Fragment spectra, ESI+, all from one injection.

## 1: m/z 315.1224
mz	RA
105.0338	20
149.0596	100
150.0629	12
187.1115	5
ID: Likely Diethylene glycol dibenzoate, O=C(OCCOCCOC(=O)c1ccccc1)c1ccccc1 or a close isomer (C18H18O5, [M+H]+). Eluted at 308 s.
Peak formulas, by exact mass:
  105.0338: C7H5O+
  149.0596: C9H9O2+ (C9H10O3 lost)
  187.1115: C13H15O+ (C5H4O4 lost)
Structure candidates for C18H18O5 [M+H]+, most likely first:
  0.42 Diethylene glycol dibenzoate, O=C(OCCOCCOC(=O)c1ccccc1)c1ccccc1
  0.58 none of these

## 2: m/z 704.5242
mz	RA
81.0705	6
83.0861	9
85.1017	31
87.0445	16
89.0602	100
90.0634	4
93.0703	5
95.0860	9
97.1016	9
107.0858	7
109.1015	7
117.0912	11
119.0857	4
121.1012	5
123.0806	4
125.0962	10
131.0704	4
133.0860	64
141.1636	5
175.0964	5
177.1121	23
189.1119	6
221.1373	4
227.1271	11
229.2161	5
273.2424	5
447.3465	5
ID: Low-mass fragments fit 141.1636 C10H21+, 133.0860 C6H13O3+, 125.0962 C8H13O+, 121.1012 C9H13+, 117.0912 C6H13O2+, 109.1015 C8H13+, 107.0858 C8H11+, 97.1016 C7H13+, 95.0860 C7H11+, 89.0602 C4H9O2+, 87.0445 C4H7O2+, 85.1017 C6H13+, 83.0861 C6H11+, 81.0705 C6H9+. Often a marker: 133.0860 (polyethylene glycol unit), 89.0602 (polyethylene glycol unit); isomers are possible. Candidate ion formulas, none certain: C38H75NO8P+ (100% of fragment height). Eluted at 307 s.

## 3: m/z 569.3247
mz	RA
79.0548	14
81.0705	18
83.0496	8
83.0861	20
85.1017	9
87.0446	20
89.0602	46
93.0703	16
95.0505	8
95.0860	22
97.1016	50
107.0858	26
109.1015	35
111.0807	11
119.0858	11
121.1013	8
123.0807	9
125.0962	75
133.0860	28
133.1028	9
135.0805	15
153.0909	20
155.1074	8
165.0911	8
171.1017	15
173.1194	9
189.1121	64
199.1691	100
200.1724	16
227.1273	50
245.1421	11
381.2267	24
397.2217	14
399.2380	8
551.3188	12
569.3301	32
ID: Low-mass fragments fit 171.1017 C9H15O3+, 155.1074 C9H15O2+, 135.0805 C9H11O+, 133.0860 C6H13O3+, 125.0962 C8H13O+, 123.0807 C8H11O+, 121.1013 C9H13+, 119.0858 C9H11+, 111.0807 C7H11O+, 109.1015 C8H13+, 107.0858 C8H11+, 97.1016 C7H13+, 95.0860 C7H11+, 93.0703 C7H9+, 89.0602 C4H9O2+, 87.0446 C4H7O2+, 85.1017 C6H13+, 83.0861 C6H11+, 83.0496 C5H7O+, 81.0705 C6H9+, 79.0548 C6H7+. Often a marker: 133.0860 (polyethylene glycol unit), 89.0602 (polyethylene glycol unit); isomers are possible. Eluted at 306 s.

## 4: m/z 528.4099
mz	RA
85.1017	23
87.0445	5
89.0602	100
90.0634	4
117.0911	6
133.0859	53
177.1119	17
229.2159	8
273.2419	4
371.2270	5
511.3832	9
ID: Tentatively CCCCCCCCCCOCCOCCOCCOCCOCCOCCOCCOCCO or a related isomer (C26H54O9, [M+NH4]+). Class: Organooxygen compounds. Eluted at 313 s.
Peak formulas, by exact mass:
  85.1017: C6H13+
  87.0445: C4H7O2+
  89.0602: C4H9O2+
  117.0911: C6H13O2+
  133.0859: C6H13O3+
  177.1119: C8H17O4+
  229.2159: C14H29O2+
  273.2419: C16H33O3+
  371.2270: C16H35O9+ (C10H23N lost)
  511.3832: C26H55O9+ (NH3 lost)
Structure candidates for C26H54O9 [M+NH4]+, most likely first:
  0.58 CCCCCCCCCCOCCOCCOCCOCCOCCOCCOCCOCCO
  0.42 none of these

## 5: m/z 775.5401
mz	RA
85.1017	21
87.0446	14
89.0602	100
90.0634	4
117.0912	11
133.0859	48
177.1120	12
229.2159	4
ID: Best ion formula, uncertain: C38H79O15+. Eluted at 312 s.
Peak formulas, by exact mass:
  85.1017: C6H13+
  87.0446: C4H7O2+
  89.0602: C4H9O2+
  117.0912: C6H13O2+
  133.0859: C6H13O3+
  177.1120: C8H17O4+
  229.2159: C14H29O2+

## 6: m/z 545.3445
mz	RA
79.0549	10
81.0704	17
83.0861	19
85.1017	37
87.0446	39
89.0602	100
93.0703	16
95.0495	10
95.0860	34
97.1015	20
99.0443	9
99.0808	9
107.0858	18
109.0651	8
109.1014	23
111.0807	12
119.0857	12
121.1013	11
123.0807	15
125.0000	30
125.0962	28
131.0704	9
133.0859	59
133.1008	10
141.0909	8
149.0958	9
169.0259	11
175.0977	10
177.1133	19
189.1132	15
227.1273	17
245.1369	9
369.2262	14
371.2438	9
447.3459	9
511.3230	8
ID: Likely formula C30H50O7 ([M+Na]+, ion C30H50NaO7+). A better scan would help confirm this. Eluted at 307 s.
Peak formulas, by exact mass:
  79.0549: C6H7+
  81.0704: C6H9+
  83.0861: C6H11+
  85.1017: C6H13+
  87.0446: C4H7O2+
  93.0703: C7H9+
  95.0495: C6H7O+
  95.0860: C7H11+
  97.1015: C7H13+
  99.0443: C5H7O2+
  99.0808: C6H11O+
  107.0858: C8H11+
  109.0651: C7H9O+
  109.1014: C8H13+
  111.0807: C7H11O+
  119.0857: C9H11+
  121.1013: C9H13+
  123.0807: C8H11O+
  125.0962: C8H13O+
  131.0704: C6H11O3+
  133.1008: C10H13+
  141.0909: C8H13O2+
  149.0958: C10H13O+
  169.0259: C9H6NaO2+
  189.1132: C9H17O4+
  227.1273: C12H19O4+
  245.1369: C10H22NaO5+
  371.2438: C20H35O6+ (C10H15NaO lost)

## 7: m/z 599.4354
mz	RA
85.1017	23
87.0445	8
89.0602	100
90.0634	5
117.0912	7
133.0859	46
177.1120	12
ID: Tentatively CCCCCCCCCCOCCOCCOCCOCCOCCOCCOCCOCCOCCOCCO or a related isomer (C30H62O11, [M+H]+). Eluted at 312 s.
Peak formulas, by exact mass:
  85.1017: C6H13+
  87.0445: C4H7O2+
  89.0602: C4H9O2+
  117.0912: C6H13O2+
  133.0859: C6H13O3+
  177.1120: C8H17O4+
Structure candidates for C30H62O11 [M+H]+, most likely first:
  0.58 CCCCCCCCCCOCCOCCOCCOCCOCCOCCOCCOCCOCCOCCO
  0.03 CCCCCCC(CCC)OCCOCCOCCOCCOCCOCCOCCOCCOCCOCCO
  0.39 none of these

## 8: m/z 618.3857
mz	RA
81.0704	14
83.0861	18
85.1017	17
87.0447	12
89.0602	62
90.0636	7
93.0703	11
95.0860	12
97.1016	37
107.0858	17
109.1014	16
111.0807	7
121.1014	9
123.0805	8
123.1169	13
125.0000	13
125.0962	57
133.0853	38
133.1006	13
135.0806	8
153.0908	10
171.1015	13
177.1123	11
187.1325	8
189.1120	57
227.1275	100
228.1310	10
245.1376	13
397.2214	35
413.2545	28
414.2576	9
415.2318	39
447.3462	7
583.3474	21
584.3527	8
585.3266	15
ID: Best ion formula, uncertain: C31H56NO11+. Eluted at 306 s.
Peak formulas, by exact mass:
  81.0704: C6H9+
  83.0861: C6H11+
  85.1017: C6H13+
  87.0447: C4H7O2+
  89.0602: C4H9O2+
  93.0703: C7H9+
  95.0860: C7H11+
  97.1016: C7H13+
  107.0858: C8H11+
  109.1014: C8H13+
  111.0807: C7H11O+
  121.1014: C9H13+
  123.0805: C8H11O+
  123.1169: C9H15+
  125.0962: C8H13O+
  133.0853: C6H13O3+
  133.1006: C10H13+
  135.0806: C9H11O+
  153.0908: C9H13O2+
  171.1015: C9H15O3+
  177.1123: C8H17O4+
  187.1325: C10H19O3+
  189.1120: C9H17O4+
  227.1275: C12H19O4+
  245.1376: C12H21O5+
  397.2214: C21H33O7+
  413.2545: C22H37O7+
  415.2318: C21H35O8+
  447.3462: C28H47O4+ (C3H9NO7 lost)
  583.3474: C31H51O10+ (H2O + NH3 lost)

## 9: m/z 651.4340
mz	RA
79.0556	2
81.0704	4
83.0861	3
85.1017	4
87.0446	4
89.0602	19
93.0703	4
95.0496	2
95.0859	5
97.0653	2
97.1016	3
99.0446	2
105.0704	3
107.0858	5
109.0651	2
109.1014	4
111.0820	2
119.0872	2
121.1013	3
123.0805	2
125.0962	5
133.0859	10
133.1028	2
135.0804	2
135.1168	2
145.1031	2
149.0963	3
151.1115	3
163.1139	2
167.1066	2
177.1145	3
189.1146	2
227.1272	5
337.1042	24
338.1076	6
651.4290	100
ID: Low-mass fragments fit 149.0963 C10H13O+, 135.1168 C10H15+, 135.0804 C9H11O+, 133.0859 C6H13O3+, 125.0962 C8H13O+, 123.0805 C8H11O+, 121.1013 C9H13+, 109.1014 C8H13+, 109.0651 C7H9O+, 107.0858 C8H11+, 105.0704 C8H9+, 99.0446 C5H7O2+, 97.1016 C7H13+, 97.0653 C6H9O+, 95.0859 C7H11+, 95.0496 C6H7O+, 93.0703 C7H9+, 89.0602 C4H9O2+, 87.0446 C4H7O2+, 85.1017 C6H13+, 83.0861 C6H11+, 81.0704 C6H9+. Often a marker: 133.0859 (polyethylene glycol unit), 89.0602 (polyethylene glycol unit); isomers are possible. Eluted at 307 s.

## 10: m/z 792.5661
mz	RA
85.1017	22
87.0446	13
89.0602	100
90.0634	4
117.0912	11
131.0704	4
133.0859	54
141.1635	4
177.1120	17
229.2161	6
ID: Tentatively CCCCCCCCCCOCCOCCOCCOCCOCCOCCOCCOCCOCCOCCOCCOCCOCCOCCO or a related isomer (C38H78O15, [M+NH4]+). Class: Organooxygen compounds. Eluted at 310 s.
Peak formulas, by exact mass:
  85.1017: C6H13+
  87.0446: C4H7O2+
  89.0602: C4H9O2+
  117.0912: C6H13O2+
  131.0704: C6H11O3+
  133.0859: C6H13O3+
  141.1635: C10H21+
  177.1120: C8H17O4+
  229.2161: C14H29O2+
Structure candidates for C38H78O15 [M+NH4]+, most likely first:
  0.69 CCCCCCCCCCOCCOCCOCCOCCOCCOCCOCCOCCOCCOCCOCCOCCOCCOCCO
  0.31 none of these

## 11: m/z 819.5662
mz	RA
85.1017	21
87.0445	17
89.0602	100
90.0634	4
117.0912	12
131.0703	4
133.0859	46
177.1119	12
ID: Best ion formula, uncertain: C40H83O16+. Eluted at 311 s.
Peak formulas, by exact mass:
  85.1017: C6H13+
  87.0445: C4H7O2+
  89.0602: C4H9O2+
  117.0912: C6H13O2+
  131.0703: C6H11O3+
  133.0859: C6H13O3+
  177.1119: C8H17O4+

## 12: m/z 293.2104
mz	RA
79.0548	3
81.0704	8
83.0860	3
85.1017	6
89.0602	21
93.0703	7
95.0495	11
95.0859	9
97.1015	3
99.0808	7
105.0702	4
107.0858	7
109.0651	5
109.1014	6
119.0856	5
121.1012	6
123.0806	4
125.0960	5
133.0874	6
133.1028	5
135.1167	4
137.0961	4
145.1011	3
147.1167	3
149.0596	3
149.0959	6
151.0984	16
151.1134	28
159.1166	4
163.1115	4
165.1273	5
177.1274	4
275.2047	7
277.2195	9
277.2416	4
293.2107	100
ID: Best ion formula, uncertain: C18H29O3+. Eluted at 307 s.
Peak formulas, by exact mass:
  79.0548: C6H7+
  81.0704: C6H9+
  83.0860: C6H11+
  85.1017: C6H13+
  93.0703: C7H9+
  95.0495: C6H7O+ (C12H22O2 lost)
  95.0859: C7H11+ (C11H18O3 lost)
  97.1015: C7H13+ (C11H16O3 lost)
  99.0808: C6H11O+ (C12H18O2 lost)
  105.0702: C8H9+ (C10H20O3 lost)
  107.0858: C8H11+ (C10H18O3 lost)
  109.0651: C7H9O+ (C11H20O2 lost)
  109.1014: C8H13+ (C10H16O3 lost)
  119.0856: C9H11+ (C9H18O3 lost)
  121.1012: C9H13+ (C9H16O3 lost)
  123.0806: C8H11O+ (C10H18O2 lost)
  125.0960: C8H13O+ (C10H16O2 lost)
  135.1167: C10H15+ (C8H14O3 lost)
  137.0961: C9H13O+ (C9H16O2 lost)
  145.1011: C11H13+ (C7H16O3 lost)
  147.1167: C11H15+ (C7H14O3 lost)
  149.0596: C9H9O2+ (C9H20O lost)
  149.0959: C10H13O+ (C8H16O2 lost)
  159.1166: C12H15+ (C6H14O3 lost)
  163.1115: C11H15O+ (C7H14O2 lost)
  165.1273: C11H17O+ (C7H12O2 lost)
  177.1274: C12H17O+ (C6H12O2 lost)
  293.2107: C18H29O3+ precursor

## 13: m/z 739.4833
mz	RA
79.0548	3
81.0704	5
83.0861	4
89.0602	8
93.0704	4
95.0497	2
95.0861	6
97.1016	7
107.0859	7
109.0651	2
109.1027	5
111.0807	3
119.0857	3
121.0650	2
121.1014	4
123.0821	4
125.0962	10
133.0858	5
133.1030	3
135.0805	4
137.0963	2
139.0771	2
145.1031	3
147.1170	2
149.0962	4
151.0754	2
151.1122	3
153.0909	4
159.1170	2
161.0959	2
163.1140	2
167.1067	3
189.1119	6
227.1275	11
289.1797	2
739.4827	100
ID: Best ion formula, uncertain: C35H72NaO14+. This ion alone may not settle the call. Eluted at 306 s.
Peak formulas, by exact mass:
  79.0548: C6H7+
  81.0704: C6H9+
  83.0861: C6H11+
  89.0602: C4H9O2+
  93.0704: C7H9+
  95.0497: C6H7O+
  95.0861: C7H11+
  97.1016: C7H13+
  107.0859: C8H11+
  109.0651: C7H9O+
  111.0807: C7H11O+
  119.0857: C9H11+
  121.0650: C8H9O+
  121.1014: C9H13+
  125.0962: C8H13O+
  133.0858: C6H13O3+
  135.0805: C9H11O+
  137.0963: C9H13O+
  147.1170: C11H15+
  149.0962: C10H13O+
  151.0754: C9H11O2+
  151.1122: C10H15O+
  153.0909: C9H13O2+
  159.1170: C12H15+
  161.0959: C11H13O+
  167.1067: C10H15O2+
  189.1119: C9H17O4+
  227.1275: C12H19O4+
  289.1797: C18H25O3+
  739.4827: C35H72NaO14+ precursor

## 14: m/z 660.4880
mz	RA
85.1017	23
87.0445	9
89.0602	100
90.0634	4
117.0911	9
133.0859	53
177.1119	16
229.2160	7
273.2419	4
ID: Tentatively CCCCCCCCCCOCCOCCOCCOCCOCCOCCOCCOCCOCCOCCOCCO or a related isomer (C32H66O12, [M+NH4]+). Eluted at 312 s.
Peak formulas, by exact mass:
  85.1017: C6H13+
  87.0445: C4H7O2+
  89.0602: C4H9O2+
  117.0911: C6H13O2+
  133.0859: C6H13O3+
  177.1119: C8H17O4+
  229.2160: C14H29O2+
  273.2419: C16H33O3+
Structure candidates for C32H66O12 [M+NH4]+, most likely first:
  0.59 CCCCCCCCCCOCCOCCOCCOCCOCCOCCOCCOCCOCCOCCOCCO
  0.41 none of these

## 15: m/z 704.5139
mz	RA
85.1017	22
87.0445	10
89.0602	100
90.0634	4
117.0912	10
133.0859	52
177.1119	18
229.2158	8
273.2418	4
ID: Tentatively CCCCCCCCCCOCCOCCOCCOCCOCCOCCOCCOCCOCCOCCOCCOCCO or a related isomer (C34H70O13, [M+NH4]+). Class: Organooxygen compounds. Eluted at 313 s.
Peak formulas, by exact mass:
  85.1017: C6H13+
  87.0445: C4H7O2+
  89.0602: C4H9O2+
  117.0912: C6H13O2+
  133.0859: C6H13O3+
  177.1119: C8H17O4+
  229.2158: C14H29O2+
  273.2418: C16H33O3+
Structure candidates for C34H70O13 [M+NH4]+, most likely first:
  0.54 CCCCCCCCCCOCCOCCOCCOCCOCCOCCOCCOCCOCCOCCOCCOCCO
  0.46 none of these

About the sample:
Listed for the study as a whole: Homo sapiens, environmental samples
Instrument: Orbitrap (Q-Exactive)
Study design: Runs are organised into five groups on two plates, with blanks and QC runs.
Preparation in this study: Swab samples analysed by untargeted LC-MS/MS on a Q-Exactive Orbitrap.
Material: swab
